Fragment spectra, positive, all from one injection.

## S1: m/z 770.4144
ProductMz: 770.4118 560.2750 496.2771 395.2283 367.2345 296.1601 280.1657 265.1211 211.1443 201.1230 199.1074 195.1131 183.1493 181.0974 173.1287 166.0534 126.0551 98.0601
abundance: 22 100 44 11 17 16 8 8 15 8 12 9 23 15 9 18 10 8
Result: Low-mass fragments fit 173.1287 C8H17N2O2+, 126.0551 C6H8NO2+, 98.0601 C5H8NO+. Retention time: 123 s.

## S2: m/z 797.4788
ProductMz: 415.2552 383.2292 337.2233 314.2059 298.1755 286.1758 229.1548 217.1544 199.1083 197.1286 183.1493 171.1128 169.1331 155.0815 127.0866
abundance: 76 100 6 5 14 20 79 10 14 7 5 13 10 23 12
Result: Low-mass fragments fit 171.1128 C8H15N2O2+, 155.0815 C7H11N2O2+, 127.0866 C6H11N2O+. Retention time: 106 s.

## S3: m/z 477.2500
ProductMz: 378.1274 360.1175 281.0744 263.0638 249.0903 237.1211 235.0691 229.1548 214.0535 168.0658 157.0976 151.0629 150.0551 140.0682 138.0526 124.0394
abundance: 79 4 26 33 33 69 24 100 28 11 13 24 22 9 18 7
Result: Low-mass fragments fit 168.0658 C8H10NO3+, 157.0976 C7H13N2O2+, 124.0394 C6H6NO2+. Retention time: 99 s.

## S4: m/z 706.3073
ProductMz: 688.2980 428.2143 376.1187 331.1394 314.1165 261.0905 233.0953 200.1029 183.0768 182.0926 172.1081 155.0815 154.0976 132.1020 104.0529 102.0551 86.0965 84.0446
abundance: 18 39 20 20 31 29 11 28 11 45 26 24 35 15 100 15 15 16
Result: Likely formula C28H47N7O12S ([M+H]+, ion C28H48N7O12S+). Estimated probability 0.77. Retention time: 127 s.
Annotated peaks: 688.2980 C28H46N7O11S+ (H2O lost); 200.1029 C8H14N3O3+; 183.0768 C8H11N2O3+; 182.0926 C8H12N3O2+; 172.1081 C7H14N3O2+; 155.0815 C7H11N2O2+; 154.0976 C7H12N3O+; 132.1020 C6H14NO2+; 104.0529 C4H10NS+; 102.0551 C4H8NO2+; 86.0965 C5H12N+; 84.0446 C4H6NO+

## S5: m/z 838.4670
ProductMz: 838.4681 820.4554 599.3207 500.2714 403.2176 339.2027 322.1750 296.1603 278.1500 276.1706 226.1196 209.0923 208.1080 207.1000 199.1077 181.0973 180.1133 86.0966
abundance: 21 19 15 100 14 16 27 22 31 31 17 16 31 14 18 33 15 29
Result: Mass differences fit H2O to 820.4554. Low-mass fragments fit 86.0966 C5H12N+. Often a marker: 86.0966 (leucine or isoleucine immonium); isomers are possible. Retention time: 123 s.

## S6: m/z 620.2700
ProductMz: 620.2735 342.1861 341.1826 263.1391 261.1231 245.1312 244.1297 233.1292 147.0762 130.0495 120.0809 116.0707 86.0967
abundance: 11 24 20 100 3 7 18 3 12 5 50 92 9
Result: Low-mass fragments fit 147.0762 C5H11N2O3+, 130.0495 C5H8NO3+, 120.0809 C8H10N+, 116.0707 C5H10NO2+, 86.0967 C5H12N+. Often a marker: 120.0809 (phenylalanine immonium); isomers are possible. Retention time: 121 s.

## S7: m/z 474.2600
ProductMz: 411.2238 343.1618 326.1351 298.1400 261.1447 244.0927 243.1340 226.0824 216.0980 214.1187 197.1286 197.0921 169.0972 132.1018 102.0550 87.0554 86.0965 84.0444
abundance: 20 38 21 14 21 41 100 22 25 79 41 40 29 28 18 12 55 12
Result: Low-mass fragments fit 169.0972 C8H13N2O2+, 132.1018 C6H14NO2+, 102.0550 C4H8NO2+, 87.0554 C3H7N2O+, 86.0965 C5H12N+, 84.0444 C4H6NO+. Often a marker: 86.0965 (leucine or isoleucine immonium); isomers are possible. Tentative formulas, best first: C25H36N3O6+ (87% of fragment height). Retention time: 104 s.

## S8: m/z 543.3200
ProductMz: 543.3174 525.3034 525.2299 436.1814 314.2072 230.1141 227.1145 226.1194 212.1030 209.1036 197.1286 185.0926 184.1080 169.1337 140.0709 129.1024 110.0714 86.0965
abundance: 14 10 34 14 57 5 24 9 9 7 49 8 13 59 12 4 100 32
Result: Low-mass fragments fit 169.1337 C9H17N2O+, 140.0709 C7H10NO2+, 110.0714 C5H8N3+, 86.0965 C5H12N+. Often a marker: 110.0714 (histidine immonium), 86.0965 (leucine or isoleucine immonium); isomers are possible. Retention time: 113 s.

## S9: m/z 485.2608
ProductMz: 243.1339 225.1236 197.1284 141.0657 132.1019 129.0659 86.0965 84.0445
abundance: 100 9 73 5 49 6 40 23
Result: Best ion formula, uncertain: C22H37N4O8+. Likely class: Carboxylic acids and derivatives. Estimated probability 0.90. Retention time: 119 s.
Annotated peaks: 243.1339 C11H19N2O4+; 225.1236 C11H17N2O3+; 197.1284 C10H17N2O2+; 141.0657 C6H9N2O2+; 132.1019 C6H14NO2+; 129.0659 C5H9N2O2+; 86.0965 C5H12N+; 84.0445 C4H6NO+

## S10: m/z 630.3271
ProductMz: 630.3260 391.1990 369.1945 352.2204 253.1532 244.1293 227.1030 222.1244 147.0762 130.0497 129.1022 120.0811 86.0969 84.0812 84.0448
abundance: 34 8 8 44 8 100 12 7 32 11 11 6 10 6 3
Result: Likely formula C30H43N7O8 ([M+H]+, ion C30H44N7O8+). Likely class: Polypeptides. A better scan would help confirm this. Estimated probability 0.83. Retention time: 121 s.
Annotated peaks: 630.3260 precursor; 244.1293 C10H18N3O4+; 227.1030 C10H15N2O4+; 222.1244 C11H16N3O2+; 147.0762 C5H11N2O3+; 130.0497 C5H8NO3+; 129.1022 C6H13N2O+; 120.0811 C8H10N+; 86.0969 C5H12N+; 84.0812 C5H10N+
Candidates for C30H43N7O8 [M+H]+, with the chance of each: 18% NCCCCC(NC(=O)C1CCC(=O)N1)C(=O)NC(Cc1ccccc1)C(=O)N1CCCC1C(=O)NC(CCC(N)=O)C(=O)O (in silico); 82% not listed

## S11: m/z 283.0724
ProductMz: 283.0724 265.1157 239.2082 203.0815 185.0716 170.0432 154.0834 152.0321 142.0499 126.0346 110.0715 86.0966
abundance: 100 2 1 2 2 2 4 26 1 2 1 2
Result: Tentatively PyroGlu-Met, CSCCC(NC(=O)C1CCC(=O)N1)C(=O)O or a related isomer (C10H16N2O4S, [M+Na]+). Estimated probability 0.64. Retention time: 66 s.
Annotated peaks: 283.0724 precursor; 185.0716 C6H14N2NaOS+ (C4H2O3 lost); 170.0432 C5H9NNaO4+; 154.0834 C6H13NNaO2+; 152.0321 C5H7NNaO3+; 142.0499 C6H8NO3+; 86.0966 C5H12N+
Candidates for C10H16N2O4S [M+Na]+, with the chance of each: 20% PyroGlu-Met, CSCCC(NC(=O)C1CCC(=O)N1)C(=O)O; 80% not listed

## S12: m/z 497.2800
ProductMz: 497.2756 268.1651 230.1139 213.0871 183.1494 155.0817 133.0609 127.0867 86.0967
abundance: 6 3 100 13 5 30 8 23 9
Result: Low-mass fragments fit 155.0817 C7H11N2O2+, 127.0867 C6H11N2O+, 86.0967 C5H12N+. Retention time: 93 s.

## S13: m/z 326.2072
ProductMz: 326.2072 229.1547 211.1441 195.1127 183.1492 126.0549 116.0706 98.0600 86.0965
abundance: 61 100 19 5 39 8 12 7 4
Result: Tentatively Pro-Pro-Ile, CCC(C)C(NC(=O)C1CCCN1C(=O)C1CCCN1)C(=O)O or a related isomer (C16H27N3O4, [M+H]+). Likely class: Polypeptides. Estimated probability 0.51. Retention time: 104 s.
Annotated peaks: 326.2072 precursor; 229.1547 C11H21N2O3+ (C5H7NO lost); 211.1441 C11H19N2O2+; 195.1127 C10H15N2O2+; 183.1492 C10H19N2O+; 126.0549 C6H8NO2+; 116.0706 C5H10NO2+; 98.0600 C5H8NO+; 86.0965 C5H12N+
Candidates for C16H27N3O4 [M+H]+, with the chance of each: 20% Pro-Ile-Pro, CCC(C)C(NC(=O)C1CCCN1)C(=O)N1CCCC1C(=O)O; 11% Pro-Pro-Ile, CCC(C)C(NC(=O)C1CCCN1C(=O)C1CCCN1)C(=O)O; 8% Pro-Leu-Pro, CC(C)CC(NC(=O)C1CCCN1)C(=O)N1CCCC1C(=O)O; 5% Pro-Pro-Leu, CC(C)CC(NC(=O)C1CCCN1C(=O)C1CCCN1)C(=O)O; 56% not listed

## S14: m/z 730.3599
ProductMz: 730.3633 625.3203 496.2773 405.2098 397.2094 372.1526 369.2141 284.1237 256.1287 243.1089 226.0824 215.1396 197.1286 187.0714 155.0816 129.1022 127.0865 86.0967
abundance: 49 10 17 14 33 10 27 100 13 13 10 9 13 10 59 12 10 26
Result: Low-mass fragments fit 155.0816 C7H11N2O2+, 129.1022 C6H13N2O+, 127.0865 C6H11N2O+, 86.0967 C5H12N+. Often a marker: 86.0967 (leucine or isoleucine immonium); isomers are possible. Retention time: 107 s.

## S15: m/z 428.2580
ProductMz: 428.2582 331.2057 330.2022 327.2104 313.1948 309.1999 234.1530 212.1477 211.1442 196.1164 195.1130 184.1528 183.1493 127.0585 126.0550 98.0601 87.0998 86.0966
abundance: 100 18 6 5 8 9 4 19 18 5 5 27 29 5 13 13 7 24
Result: Low-mass fragments fit 126.0550 C6H8NO2+, 98.0601 C5H8NO+, 86.0966 C5H12N+. Often a marker: 86.0966 (leucine or isoleucine immonium); isomers are possible. Retention time: 86 s.

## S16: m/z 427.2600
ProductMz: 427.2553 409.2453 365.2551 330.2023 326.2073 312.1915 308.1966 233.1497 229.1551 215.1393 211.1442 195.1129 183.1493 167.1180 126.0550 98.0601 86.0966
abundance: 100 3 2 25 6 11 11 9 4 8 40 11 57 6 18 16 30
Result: Low-mass fragments fit 167.1180 C9H15N2O+, 126.0550 C6H8NO2+, 98.0601 C5H8NO+, 86.0966 C5H12N+. Often a marker: 86.0966 (leucine or isoleucine immonium); isomers are possible. Tentative formulas, best first: C25H35N2O4+ (72% of fragment height). Retention time: 69 s.

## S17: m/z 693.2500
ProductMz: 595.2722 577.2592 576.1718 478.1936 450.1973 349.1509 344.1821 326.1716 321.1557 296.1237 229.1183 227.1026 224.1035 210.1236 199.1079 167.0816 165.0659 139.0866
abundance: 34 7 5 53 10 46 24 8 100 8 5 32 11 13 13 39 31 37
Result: Best ion formula, uncertain: C26H42N6O14P+. Estimated probability 0.55. Retention time: 98 s.
Annotated peaks: 595.2722 C26H39N6O10+ (H3PO4 lost); 576.1718 C21H31N5O12P+; 296.1237 C13H18N3O5+; 224.1035 C10H14N3O3+; 210.1236 C10H16N3O2+; 199.1079 C9H15N2O3+
Candidates for C26H41N6O14P [M+H]+, with the chance of each: 13% CC(NC(=O)C1CCC(=O)N1)C(=O)NC(COP(=O)(O)O)C(=O)N1CCCC1C(=O)NC(CCC(=O)O)C(=O)NC(C(=O)O)C(C)C (in silico); 87% not listed

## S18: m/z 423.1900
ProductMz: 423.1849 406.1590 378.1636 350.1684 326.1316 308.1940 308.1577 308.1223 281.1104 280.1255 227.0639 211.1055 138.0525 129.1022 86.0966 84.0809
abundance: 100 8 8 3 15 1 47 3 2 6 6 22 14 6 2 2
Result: Low-mass fragments fit 129.1022 C6H13N2O+, 86.0966 C5H12N+, 84.0809 C5H10N+. Retention time: 77 s.

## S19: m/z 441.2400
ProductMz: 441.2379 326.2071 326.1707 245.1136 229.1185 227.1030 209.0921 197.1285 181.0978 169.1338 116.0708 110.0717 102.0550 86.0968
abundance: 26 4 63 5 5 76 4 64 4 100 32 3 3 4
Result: Low-mass fragments fit 169.1338 C9H17N2O+, 116.0708 C5H10NO2+. Retention time: 82 s.

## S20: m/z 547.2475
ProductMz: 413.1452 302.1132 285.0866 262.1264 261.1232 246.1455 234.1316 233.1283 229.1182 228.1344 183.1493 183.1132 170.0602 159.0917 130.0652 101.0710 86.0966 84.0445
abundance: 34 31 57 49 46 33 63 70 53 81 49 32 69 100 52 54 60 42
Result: Likely formula C23H36N6O8 ([M+Na]+, ion C23H36N6NaO8+). A better scan would help confirm this. Estimated probability 0.84. Retention time: 127 s.
Annotated peaks: 302.1132 C15H16N3O4+; 262.1264 C9H21NNaO6+; 261.1232 C14H17N2O3+; 246.1455 C10H20N3O4+; 233.1283 C13H17N2O2+; 228.1344 C10H18N3O3+; 183.1493 C10H19N2O+; 183.1132 C9H15N2O2+; 170.0602 C11H8NO+; 159.0917 C10H11N2+; 130.0652 C9H8N+; 101.0710 C4H9N2O+; 86.0966 C5H12N+; 84.0445 C4H6NO+

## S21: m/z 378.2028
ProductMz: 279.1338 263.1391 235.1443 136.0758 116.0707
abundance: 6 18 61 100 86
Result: Tentatively Tyr-Val-Pro, CC(C)C(NC(=O)C(N)Cc1ccc(O)cc1)C(=O)N1CCCC1C(=O)O or a related isomer (C19H27N3O5, [M+H]+). Likely class: Carboxylic acids and derivatives. Estimated probability 0.52. Retention time: 94 s.
Annotated peaks: 279.1338 C14H19N2O4+ (C5H9NO lost); 263.1391 C14H19N2O3+; 235.1443 C13H19N2O2+; 136.0758 C8H10NO+; 116.0707 C5H10NO2+
Candidates for C19H27N3O5 [M+H]+, with the chance of each: 27% Val-Tyr-Pro, CC(C)C(N)C(=O)NC(Cc1ccc(O)cc1)C(=O)N1CCCC1C(=O)O; 20% Tyr-Val-Pro, CC(C)C(NC(=O)C(N)Cc1ccc(O)cc1)C(=O)N1CCCC1C(=O)O; 53% not listed

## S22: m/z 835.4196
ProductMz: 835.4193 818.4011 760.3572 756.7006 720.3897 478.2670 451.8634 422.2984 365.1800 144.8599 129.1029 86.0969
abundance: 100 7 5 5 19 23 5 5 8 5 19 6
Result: Likely formula C36H60N8O13 ([M+Na]+, ion C36H60N8NaO13+). This ion alone may not settle the call. Estimated probability 0.86. Retention time: 130 s.
Annotated peaks: 835.4193 precursor; 720.3897 C32H55N7NaO10+; 129.1029 C6H13N2O+; 86.0969 C5H12N+

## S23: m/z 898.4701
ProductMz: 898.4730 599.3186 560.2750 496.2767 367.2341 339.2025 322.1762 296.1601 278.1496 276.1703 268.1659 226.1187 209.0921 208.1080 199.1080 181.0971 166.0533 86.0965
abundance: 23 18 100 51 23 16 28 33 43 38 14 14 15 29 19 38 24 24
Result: Low-mass fragments fit 86.0965 C5H12N+. Often a marker: 86.0965 (leucine or isoleucine immonium); isomers are possible. Retention time: 123 s.

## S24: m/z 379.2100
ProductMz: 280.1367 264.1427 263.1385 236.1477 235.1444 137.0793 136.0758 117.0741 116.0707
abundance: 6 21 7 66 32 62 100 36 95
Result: Low-mass fragments fit 136.0758 C8H10NO+, 116.0707 C5H10NO2+. Often a marker: 136.0758 (tyrosine immonium); isomers are possible. Retention time: 88 s.

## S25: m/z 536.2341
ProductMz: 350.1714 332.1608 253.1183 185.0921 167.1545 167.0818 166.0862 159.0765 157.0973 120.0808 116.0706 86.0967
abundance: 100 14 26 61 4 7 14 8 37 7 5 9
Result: Best ion formula, uncertain: C24H34N5O9+. Estimated probability 0.51. Retention time: 127 s.
Annotated peaks: 350.1714 C17H24N3O5+; 332.1608 C17H22N3O4+; 253.1183 C12H17N2O4+; 185.0921 C8H13N2O3+; 167.1545 C10H19N2+; 167.0818 C8H11N2O2+; 166.0862 C9H12NO2+; 159.0765 C6H11N2O3+; 157.0973 C7H13N2O2+; 120.0808 C8H10N+; 116.0706 C5H10NO2+; 86.0967 C5H12N+

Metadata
Listed for the study as a whole: Pseudomonas, Bacillus
Instrument: Q Exactive
Study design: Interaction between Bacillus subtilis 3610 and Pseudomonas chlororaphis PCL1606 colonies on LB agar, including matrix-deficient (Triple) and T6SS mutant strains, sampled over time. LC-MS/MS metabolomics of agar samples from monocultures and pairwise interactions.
Time: 96 h
Medium: LB agar
Study: Pseud Bac timecourse 2
